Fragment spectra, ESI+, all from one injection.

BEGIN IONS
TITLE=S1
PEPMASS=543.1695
381.1140 26 C16H22NaO9+
382.1171 5
543.1685 100 precursor
END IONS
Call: Ion C22H32NaO14+, likely [M+Na]+ of C22H32O14; structure open. A better scan would help confirm this. tR 2.7 min.

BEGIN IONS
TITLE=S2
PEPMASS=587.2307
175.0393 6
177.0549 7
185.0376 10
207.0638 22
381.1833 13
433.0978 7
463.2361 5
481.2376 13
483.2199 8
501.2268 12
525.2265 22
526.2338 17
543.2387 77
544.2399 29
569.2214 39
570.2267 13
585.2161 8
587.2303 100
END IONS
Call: Mass differences fit H2O to 569.2214, CO2 to 543.2387, C3H2O3 to 501.2268. No formula scored well. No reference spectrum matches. tR 4.4 min.

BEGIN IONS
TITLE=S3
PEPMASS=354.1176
85.0288 7 C4H5O2+
87.0062 2
93.0691 3
103.0550 3
121.0637 100 C8H9O+
122.0671 5
130.0490 42 C5H8NO3+
131.0320 2
131.0466 3
138.0899 14 C8H12NO+
204.1024 3
222.1104 18 C12H16NO3+
223.1138 2
250.1059 19 C13H16NO4+
251.1101 4
268.1129 5
END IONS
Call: Tentative composition C16H20NO8+. tR 2.9 min.

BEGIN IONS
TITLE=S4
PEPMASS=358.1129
85.0298 6
92.0495 81 C6H6N+
93.0536 10
110.0593 100 C6H8NO+
127.0389 9 C6H7O3+
136.0750 9 C8H10NO+
145.0481 5 C6H9O4+
150.0899 16 C9H12NO+
152.0682 12 C8H10NO2+
182.0799 7 C9H12NO3+
228.0836 5 C10H14NO5+
231.0819 8
254.1012 11 C12H16NO5+
272.1124 50 C12H18NO6+ (C3H2O3 lost)
273.1113 6
314.1225 8 C14H20NO7+ (CO2 lost)
340.1028 9 C15H18NO8+ (H2O lost)
358.1118 21 precursor
END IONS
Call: Tentative composition C15H20NO9+. tR 0.3 min.
Possible structures for C15H19NO9 [M+H]+ (probability): 0.14 Nc1ccc(OC2OC(COC(=O)CC(=O)O)C(O)C(O)C2O)cc1; 0.04 O=C(O)CC(=O)OCC1OC(OCc2cccnc2)C(O)C(O)C1O (in silico); 0.82 something else

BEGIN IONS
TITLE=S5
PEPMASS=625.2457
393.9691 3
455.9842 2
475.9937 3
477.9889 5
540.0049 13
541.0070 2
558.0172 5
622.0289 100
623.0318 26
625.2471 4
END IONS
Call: Ion formula C28H42NaO14+; adduct and structure open. Another ion of the same compound would help confirm this. Much of the strong signal is not assigned to this ion. tR 4.6 min.

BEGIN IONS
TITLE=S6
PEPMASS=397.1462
185.0418 6
189.0542 4 C11H9O3+
219.0597 7 C10H12NaO4+
234.0861 54
235.0913 35 C11H16NaO4+
331.1073 3
367.1399 3
397.1457 100 precursor
END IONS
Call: [M+Na]+ of C17H26O9; a weak lead is Dihydrosyringin, COc1cc(CCCO)cc(OC)c1OC1OC(CO)C(O)C(O)C1O or something close to it. tR 2.8 min.
Possible structures for C17H26O9 [M+Na]+ (probability): 0.54 Dihydrosyringin, COc1cc(CCCO)cc(OC)c1OC1OC(CO)C(O)C(O)C1O; 0.46 something else

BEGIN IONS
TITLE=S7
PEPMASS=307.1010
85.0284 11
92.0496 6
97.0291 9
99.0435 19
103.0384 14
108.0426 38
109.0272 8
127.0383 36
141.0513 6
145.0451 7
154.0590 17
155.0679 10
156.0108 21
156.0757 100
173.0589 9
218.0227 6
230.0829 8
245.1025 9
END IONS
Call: Mass differences fit C6H12O6 to 127.0383. Low-mass fragments fit 85.0284 C4H5O2+. No formula scored well. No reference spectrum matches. tR 4.4 min.

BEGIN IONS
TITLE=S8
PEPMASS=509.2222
85.0297 5 C4H5O2+
97.0277 6 C5H5O2+
99.0438 9 C5H7O2+
103.0373 7 C4H7O3+
109.0281 30 C6H5O2+
127.0379 100 C6H7O3+
128.0429 6
145.0499 29 C6H9O4+
147.0278 5 C5H7O5+
187.0576 5 C8H11O5+
213.0375 20 C9H9O6+
217.0496 4 C12H9O4+
231.0481 16 C9H11O7+
261.1446 7 C16H21O3+
271.0397 6
273.0595 5 C11H13O8+
291.0758 4
507.2291 5
END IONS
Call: Ion C22H37O13+, likely [M+H]+ of C22H36O13; structure open. tR 4.9 min.

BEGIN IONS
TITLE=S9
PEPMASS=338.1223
103.0563 8
126.0542 4
131.0473 100 C9H7O+
132.0511 8
163.0740 31 C10H11O2+
177.0547 7 C10H9O3+
196.0528 4
214.0701 26 C9H12NO5+
215.0745 4
223.0385 3
338.1215 13 precursor
END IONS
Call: Ion C16H20NO7+, likely [M+H]+ of C16H19NO7; structure open. tR 1.8 min.
Possible structures for C16H19NO7 [M+H]+ (probability): 0.14 COc1cc(C=CCC(=O)NC(CCC(=O)O)C(=O)O)ccc1O (in silico); 0.03 COc1cc(C=CCNC(CC(=O)O)C(=O)O)ccc1OC(C)=O (in silico); 0.83 something else

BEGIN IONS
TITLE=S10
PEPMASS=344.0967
134.0584 8 C8H8NO+
154.0485 71 C7H8NO3+
155.0524 9
164.0706 9 C9H10NO2+
185.0413 100 C8H9O5+
192.0620 11
210.0742 20 C10H12NO4+
212.0897 10 C10H14NO4+
216.0638 9 C12H10NO3+
228.0848 61 C10H14NO5+
234.0781 9
238.0728 17
256.0784 8 C11H14NO6+ (C3H4O3 lost)
264.0839 8 C13H14NO5+ (CH4O4 lost)
282.0981 8 C13H16NO6+ (CH2O3 lost)
298.0911 8 C13H16NO7+ (CH2O2 lost)
316.0991 16 C13H18NO8+ (CO lost)
344.0961 67 precursor
END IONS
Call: Tentative composition C14H18NO9+. tR 0.6 min.

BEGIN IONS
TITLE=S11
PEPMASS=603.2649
85.0283 12 C4H5O2+
97.0280 6 C5H5O2+
99.0434 8 C5H7O2+
103.0387 11 C4H7O3+
109.0277 22 C6H5O2+
127.0378 100 C6H7O3+
128.0419 8
145.0484 19 C6H9O4+
147.0276 8 C5H7O5+
169.0494 5 C8H9O4+
187.0599 9 C8H11O5+
213.0376 18 C9H9O6+
231.0485 29 C9H11O7+
273.0590 10 C11H13O8+
291.0700 10 C11H15O9+
339.0679 6 C15H15O9+
357.0811 8 C15H17O10+
375.0912 13 C15H19O11+
END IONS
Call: Ion C28H43O14+, likely [M+H]+ of C28H42O14; structure open. tR 4.5 min.

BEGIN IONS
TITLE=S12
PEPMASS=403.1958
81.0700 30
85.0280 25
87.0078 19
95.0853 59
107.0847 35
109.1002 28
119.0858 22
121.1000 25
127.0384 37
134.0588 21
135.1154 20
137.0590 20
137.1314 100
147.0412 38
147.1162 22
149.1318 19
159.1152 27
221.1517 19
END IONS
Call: Low-mass fragments fit 87.0078 C3H3O3+, 81.0700 C6H9+. Candidate ion formulas, none certain: C19H31O9+ (score 0.44, explains 96%); C20H27N4O5+ (score 0.12, explains 100%). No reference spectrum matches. tR 4.1 min.

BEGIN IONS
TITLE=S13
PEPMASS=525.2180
85.0279 14 C4H5O2+
97.0298 7
99.0450 10 C5H7O2+
103.0380 11 C4H7O3+
109.0270 29 C6H5O2+
127.0376 100 C6H7O3+
128.0397 12
145.0474 21 C6H9O4+
147.0280 7 C5H7O5+
169.0488 8 C8H9O4+
187.0596 11 C8H11O5+
213.0390 12 C9H9O6+
219.0983 11 C13H15O3+
231.0486 22 C9H11O7+
273.0612 10 C11H13O8+
291.0666 10 C11H15O9+
307.1094 8
375.0918 10
END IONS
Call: Ion C22H37O14+, likely [M+H]+ of C22H36O14; structure open. Likely class: Saccharolipids. tR 3.8 min.

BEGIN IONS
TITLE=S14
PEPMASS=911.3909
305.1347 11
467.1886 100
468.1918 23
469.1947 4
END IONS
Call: Tentative composition C42H64NaO20+. tR 1.6 min.

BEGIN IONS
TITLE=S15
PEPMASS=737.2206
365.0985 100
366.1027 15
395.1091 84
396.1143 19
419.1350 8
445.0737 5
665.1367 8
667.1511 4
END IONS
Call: Candidate ion formulas, none certain: C34H41O18+ (score 0.22, explains 100%). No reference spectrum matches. tR 5.5 min.

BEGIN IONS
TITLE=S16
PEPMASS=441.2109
85.0292 19 C4H5O2+
105.0178 22 C3H5O4+
107.0850 18 C8H11+
109.1007 18 C8H13+
119.0846 17 C9H11+
121.0998 18 C9H13+
127.0377 60 C6H7O3+
133.1006 18 C10H13+
135.1161 57 C10H15+
137.0948 39 C9H13O+
139.1102 44 C9H15O+
145.0488 23 C6H9O4+
149.1328 18 C11H17+
151.1102 19 C10H15O+
151.1464 19 C11H19+
175.1470 28 C13H19+
193.1579 100 C13H21O+
397.1832 57 C20H29O8+ (C2H4O lost)
END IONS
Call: Ion C22H33O9+, likely [M+H]+ of C22H32O9; structure open. tR 4.4 min.

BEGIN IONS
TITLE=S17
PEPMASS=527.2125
93.0690 53 C7H9+
105.0697 28 C8H9+
107.0853 94 C8H11+
109.0277 33 C6H5O2+
115.0375 25 C5H7O3+
119.0855 17 C9H11+
133.1002 43 C10H13+
135.1153 94 C10H15+
143.0843 16 C11H11+
145.0995 24 C11H13+
159.0789 17 C11H11O+
161.0928 19
163.1099 57 C11H15O+
215.1423 37 C15H19O+
225.1266 29 C16H17O+
243.1360 100 C16H19O2+
261.1470 76 C16H21O3+
525.2275 20
END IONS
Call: Tentative composition C25H35O12+. tR 4.6 min.

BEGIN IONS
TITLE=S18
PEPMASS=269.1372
135.0786 9 C9H11O+
137.0602 9 C8H9O2+
147.0804 12 C10H11O+
148.0482 16
151.0730 8 C9H11O2+
153.0540 11 C8H9O3+
163.0742 34 C10H11O2+
166.0614 10
168.0769 13
177.0881 13 C11H13O2+ (C3H8O3 lost)
178.0965 55
179.0681 13 C10H11O3+ (C4H10O2 lost)
179.1001 7
181.0839 100 C10H13O3+ (C4H8O2 lost)
182.0889 13
194.0933 22
209.1161 11 C12H17O3+ (C2H4O2 lost)
233.0356 7
END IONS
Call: [M+H]+ of C14H20O5; best candidate, uncertain: 3-(3,4,5-trimethoxyphenyl)propyl acetate, COc1cc(CCCOC(C)=O)cc(OC)c1OC. tR 5.4 min.
Possible structures for C14H20O5 [M+H]+ (probability): 0.61 3-(3,4,5-trimethoxyphenyl)propyl acetate, COc1cc(CCCOC(C)=O)cc(OC)c1OC; 0.03 CCC(OC(C)=O)c1cc(OC)c(OC)c(OC)c1; 0.36 something else

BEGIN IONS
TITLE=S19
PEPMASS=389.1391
133.0621 11
145.0286 7 C9H5O2+
145.0520 4
161.0582 34 C10H9O2+
162.0600 4
177.0531 21 C10H9O3+
178.0536 4
189.0063 4
193.0847 12 C11H13O3+
211.0968 5 C11H15O4+
219.0150 7
245.0979 5
327.1418 15 C14H24NaO7+ (CH2O3 lost)
329.0807 4 C12H18NaO9+ (C3H8O lost)
329.1179 5 C13H22NaO8+ (C2H4O2 lost)
389.1418 100 precursor
END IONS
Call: Ion C15H26NaO10+, likely [M+Na]+ of C15H26O10; structure open. A better scan would help confirm this. tR 2.6 min.
Possible structures for C15H26O10 [M+Na]+ (probability): 0.30 CC(C)OC1OC(COC(=O)CC(C)(O)CC(=O)O)C(O)C(O)C1O; 0.08 CC(C)OC1OC(CO)C(OC(=O)CC(C)(O)CC(=O)O)C(O)C1O; 0.62 something else

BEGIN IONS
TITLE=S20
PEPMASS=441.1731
107.0856 12 C8H11+
109.0276 8 C6H5O2+
127.0364 28
133.1002 20 C10H13+
137.0958 16 C9H13O+
149.0981 9
149.1322 11 C11H17+
151.1105 15 C10H15O+
173.1299 12
191.1413 31
245.0623 11
287.0359 25
289.0533 47
355.1724 24
397.1811 86 C18H30NaO8+ (CO2 lost)
398.1859 15
423.1628 16 C19H28NaO9+ (H2O lost)
441.1725 100 precursor
END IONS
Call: Ion C19H30NaO10+, likely [M+Na]+ of C19H30O10; structure open. A better scan would help confirm this. tR 4.0 min.
Possible structures for C19H30O10 [M+Na]+ (probability): 0.15 CC(C)C1=CC(OC2OC(COC(=O)CC(=O)O)C(O)C(O)C2O)C(C)(O)CC1; 0.04 C=CC(C)(O)CCC=C(C)COC1OC(COC(=O)CC(=O)O)C(O)C(O)C1O (in silico); 0.81 something else

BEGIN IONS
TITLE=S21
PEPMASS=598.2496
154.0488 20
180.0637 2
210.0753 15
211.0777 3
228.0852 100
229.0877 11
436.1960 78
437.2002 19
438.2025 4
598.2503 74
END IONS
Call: Mass differences fit C6H10O5 to 436.1960. Candidate ion formulas, none certain: C28H40NO13+ (score 0.28, explains 95%). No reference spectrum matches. tR 3.4 min.

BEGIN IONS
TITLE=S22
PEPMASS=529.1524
185.0406 7 C6H10NaO5+
205.0454 7 C9H10NaO4+
367.0995 100
368.1048 21
369.1009 5
527.2921 4
529.1525 25 precursor
END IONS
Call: Tentative composition C21H30NaO14+. tR 0.8 min.

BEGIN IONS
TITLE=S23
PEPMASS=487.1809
163.0380 16 C9H7O3+
203.0314 3
205.0483 21 C11H9O4+
217.0488 2
219.1006 10 C13H15O3+
223.0592 2
229.0853 4 C14H13O3+
247.0951 100 C14H15O4+
248.0980 17
261.1100 3
271.0956 7
289.1056 20 C16H17O5+
290.1093 4
307.1163 2
END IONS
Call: Ion C22H31O12+, likely [M+H]+ of C22H30O12; structure open. tR 3.5 min.
Possible structures for C22H30O12 [M+H]+ (probability): 0.12 CC(C)(O)CC(O)Oc1c(CCC(=O)O)c(OC2OC(CO)C(O)C(O)C2O)cc2occc12; 0.06 CC(C)(O)C(O)COc1c(OC2OC(CO)C(O)C(O)C2O)c(CCC(=O)O)cc2ccoc12 (in silico); 0.82 something else

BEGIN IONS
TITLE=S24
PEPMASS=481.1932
85.0296 8 C4H5O2+
97.0272 8 C5H5O2+
99.0436 18 C5H7O2+
103.0379 16 C4H7O3+
109.0277 37 C6H5O2+
127.0379 100 C6H7O3+
129.0177 5 C5H5O4+
145.0485 20 C6H9O4+
169.0492 5 C8H9O4+
187.0580 6 C8H11O5+
213.0365 11 C9H9O6+
231.0493 14 C9H11O7+
271.0418 11
289.0486 6
291.0729 6
357.0830 5
435.1973 11
479.1880 13
END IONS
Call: Tentative composition C20H33O13+. tR 4.2 min.

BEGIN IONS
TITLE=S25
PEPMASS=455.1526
85.0292 10 C4H5O2+
97.0278 11 C5H5O2+
107.0849 18 C8H11+
109.0277 11 C6H5O2+
121.1010 15 C9H13+
127.0374 27
133.0998 85 C10H13+
135.0788 19
137.0947 50 C9H13O+
145.0477 21
149.1310 22 C11H17+
151.1099 31
153.0902 38 C9H13O2+
163.1470 13 C12H19+
173.1309 21
191.1418 100 C13H19O+
192.1439 10
209.1523 33 C13H21O2+
END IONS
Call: Ion C19H28NaO11+, likely [M+Na]+ of C19H28O11; structure open. A better scan would help confirm this. tR 3.9 min.

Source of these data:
Source given for the study: food metagenome
MS platform: maXis
Study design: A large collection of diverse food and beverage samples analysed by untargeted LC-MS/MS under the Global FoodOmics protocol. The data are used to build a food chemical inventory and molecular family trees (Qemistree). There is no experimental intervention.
Run details: method: dilution 1x; material: meyer lemon peel only; Organic, USA; washed; (Jimbos)
Project: GFOP - subsets - Qemistree
